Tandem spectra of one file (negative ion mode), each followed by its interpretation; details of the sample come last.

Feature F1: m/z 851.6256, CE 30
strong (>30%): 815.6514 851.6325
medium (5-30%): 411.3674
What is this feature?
Probably HexCer 40:1;O4, C46H89NO10, as [M+Cl]-. What was isolated is the M+1 isotope of that ion. Estimated probability 0.73. Retention 10.2 min.

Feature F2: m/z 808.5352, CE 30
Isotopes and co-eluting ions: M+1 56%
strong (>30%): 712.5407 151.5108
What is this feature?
Ion formula probably C41H79NO12P-. A better scan would help confirm this. Retention 10.3 min.

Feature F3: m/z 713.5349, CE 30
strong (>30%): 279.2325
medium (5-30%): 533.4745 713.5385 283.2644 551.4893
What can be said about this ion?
Ion formula probably C44H73O7-. Retention 10.6 min.

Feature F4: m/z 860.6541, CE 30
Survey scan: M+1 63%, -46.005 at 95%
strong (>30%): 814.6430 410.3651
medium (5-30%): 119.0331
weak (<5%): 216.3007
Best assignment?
Mass differences fit CH2O2 to 814.6430. Peaks explained: 814.6430 C46H88NO10-, 410.3651 C25H48NO3-. Ion formula C47H90NO12-; adduct and structure open. Likely class: Sphingolipids. Estimated probability 1.00. Retention 10.6 min.

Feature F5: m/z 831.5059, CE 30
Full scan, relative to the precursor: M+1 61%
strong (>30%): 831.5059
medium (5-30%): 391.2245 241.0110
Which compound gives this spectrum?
C43H76O13P-; most likely C43H77O13P as [M-H]-. No structure assigned. Estimated probability 1.00. Retention 11.1 min.

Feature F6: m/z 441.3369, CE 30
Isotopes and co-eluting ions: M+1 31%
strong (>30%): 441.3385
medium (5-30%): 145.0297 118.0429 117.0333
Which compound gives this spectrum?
Ion formula probably C29H45O3-. A better scan would help confirm this. Estimated probability 0.76. Retention 11.2 min.

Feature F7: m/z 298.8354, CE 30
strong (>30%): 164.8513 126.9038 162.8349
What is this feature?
Reads as inorganic or metal-containing ion. Estimated probability 0.80. Retention 12.0 min.

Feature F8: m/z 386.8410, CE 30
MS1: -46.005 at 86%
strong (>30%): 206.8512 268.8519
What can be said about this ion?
Reads as inorganic or metal-containing ion. A better scan would help confirm this. Estimated probability 0.78. Retention 12.1 min.

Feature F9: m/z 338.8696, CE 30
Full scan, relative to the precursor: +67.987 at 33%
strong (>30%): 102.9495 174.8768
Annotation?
Reads as inorganic or metal-containing ion. A better scan would help confirm this. Estimated probability 0.73. Retention 11.6 min.

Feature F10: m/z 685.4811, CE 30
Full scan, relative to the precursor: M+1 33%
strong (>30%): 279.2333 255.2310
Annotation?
C38H70O8P-; most likely C38H71O8P as [M-H]-. No structure assigned. Estimated probability 0.98. Retention 11.3 min.
Candidates for C38H71O8P [M-H]-, with the chance of each: CCCCCC=CCC=CCCCCCCCC(=O)OC(COC(=O)CCCCCCCCCCCCCCC)COP(=O)(O)OC, p=30%; CCCCCC=CCC=CCCCCCCCC(=O)OCC(COP(=O)(O)OC)OC(=O)CCCCCCCCCCCCCCC (in silico), p=4%; none of these, p=66%

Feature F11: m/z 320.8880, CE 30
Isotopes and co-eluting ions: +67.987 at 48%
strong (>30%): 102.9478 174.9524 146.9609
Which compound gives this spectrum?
Reads as inorganic or metal-containing ion. Estimated probability 0.80. Retention 11.6 min.

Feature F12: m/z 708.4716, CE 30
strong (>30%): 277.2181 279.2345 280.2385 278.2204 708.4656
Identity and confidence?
Ion formula C40H68O8P-; adduct and structure open. What was isolated is the M+1 isotope of that ion. Retention 10.6 min.

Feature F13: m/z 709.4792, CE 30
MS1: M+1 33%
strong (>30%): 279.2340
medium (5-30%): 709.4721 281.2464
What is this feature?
C40H70O8P-; most likely C40H71O8P as [M-H]-. No structure assigned. Estimated probability 0.99. Retention 10.0 min.
Candidates for C40H71O8P [M-H]-, with the chance of each: CCC=CCC=CCC=CCCCCCCCC(=O)OC(COC(=O)CCCCCCCC=CCCCCCCCC)COP(=O)(O)OC, p=25%; CCC=CCC=CCC=CCCCCCCCCCC(=O)OC(COC(=O)CCCCCCCC=CCCCCCC)COP(=O)(O)OC, p=7%; CCCCC=CCC=CCCCCCCCC(=O)OCC(COP(=O)(O)OCC)OC(=O)CCCCCCCC=CCC=CCCCCC, p=6%; CCCC=CCC=CCCCCCCCC(=O)OCC(COP(=O)(O)OCCC)OC(=O)CCCCCCCC=CCC=CCCCCC, p=4%; none of these, p=58%

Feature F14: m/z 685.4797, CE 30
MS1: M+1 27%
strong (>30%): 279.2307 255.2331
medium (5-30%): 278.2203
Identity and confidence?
Ion formula C38H70O8P-; adduct and structure open. A better scan would help confirm this. Retention 10.4 min.

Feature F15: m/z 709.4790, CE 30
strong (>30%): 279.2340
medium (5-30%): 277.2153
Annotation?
Tentatively CCCCCC=CCC=CCCCCCCCC(=O)OCC(COP(=O)(O)OC)OC(=O)CCCCCCCC=CCC=CCCCCC or a related isomer (C40H71O8P, [M-H]-). A better scan would help confirm this. Estimated probability 0.60. Retention 10.8 min.
Candidates for C40H71O8P [M-H]-, with the chance of each: CCCCCC=CCC=CCCCCCCCC(=O)OCC(COP(=O)(O)OC)OC(=O)CCCCCCCC=CCC=CCCCCC, p=6%; CCCCC=CCC=CCCCCCCCC(=O)OCC(COP(=O)(O)OCC)OC(=O)CCCCCCCC=CCC=CCCCCC, p=5%; none of these, p=89%

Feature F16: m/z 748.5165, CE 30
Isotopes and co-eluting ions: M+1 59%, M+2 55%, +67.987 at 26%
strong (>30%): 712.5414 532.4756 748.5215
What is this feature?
Ion formula C40H75ClNO9-; adduct and structure open. Another ion of the same compound would help confirm this. Retention 10.2 min.

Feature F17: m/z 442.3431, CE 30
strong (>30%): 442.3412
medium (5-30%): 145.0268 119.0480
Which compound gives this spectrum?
Ion formula probably C29H45O3-. What was isolated is the M+1 isotope of that ion. Retention 11.1 min.

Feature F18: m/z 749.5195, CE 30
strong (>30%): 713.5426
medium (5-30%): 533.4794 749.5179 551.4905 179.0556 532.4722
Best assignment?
Mass differences fit HCl to 713.5426. Probably HexCer 34:2;O3, C40H75NO9, as [M+Cl]-. What was isolated is the M+1 isotope of that ion. Estimated probability 0.79. Retention 10.3 min.

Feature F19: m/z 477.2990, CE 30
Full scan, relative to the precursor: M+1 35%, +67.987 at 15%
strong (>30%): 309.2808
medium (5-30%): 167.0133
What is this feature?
Ion formula probably C29H42NaO4-. Another ion of the same compound would help confirm this. Estimated probability 0.76. Retention 10.5 min.

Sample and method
Sample origin: Ipomoea batatas
Mass spectrometer: Shimadzu LCMS-9030
Study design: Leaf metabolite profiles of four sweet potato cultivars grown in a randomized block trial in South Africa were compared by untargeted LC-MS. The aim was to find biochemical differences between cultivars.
Material: leaves
Extract: 80% methanol
Method: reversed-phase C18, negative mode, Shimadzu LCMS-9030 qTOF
Strain: Bellevue
Sample metadata: chromatography: Reversed phase; Shim pack Velox C18 (100 x 2.1 mm, 2.7 um)
Dataset: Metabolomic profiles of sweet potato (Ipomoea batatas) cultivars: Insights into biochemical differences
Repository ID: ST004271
